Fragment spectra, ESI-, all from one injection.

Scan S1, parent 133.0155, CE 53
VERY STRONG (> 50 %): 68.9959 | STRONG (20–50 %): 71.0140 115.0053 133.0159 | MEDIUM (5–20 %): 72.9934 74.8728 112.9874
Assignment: Mass differences fit H2O to 115.0053. Small ions: 72.9934 C2HO3-, 71.0140 C3H3O2-. No confident formula. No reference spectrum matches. The spectrum may be mixed. RT 1978 s.

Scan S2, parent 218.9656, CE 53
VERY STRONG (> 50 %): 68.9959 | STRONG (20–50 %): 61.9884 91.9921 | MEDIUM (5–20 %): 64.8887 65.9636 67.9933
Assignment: Best ion formula, uncertain: C3H2ClF6O2-. A better scan would help confirm this. Some main peaks are unassigned, so the spectrum may be mixed. RT 1979 s.

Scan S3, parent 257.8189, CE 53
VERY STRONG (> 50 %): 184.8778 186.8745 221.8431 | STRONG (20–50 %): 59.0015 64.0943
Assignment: Likely inorganic or metal-containing ion. RT 1979 s.

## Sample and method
Organism: Mus musculus
Acquired on: Thermo Q Exactive Orbitrap
Sample: time: 4 h after injection; dose: 3 µg per mouse; material: duodenum intestinal content; treatment: intracerebroventricular leptin; treatment group: Leptin; sample source: Intestinal content
Data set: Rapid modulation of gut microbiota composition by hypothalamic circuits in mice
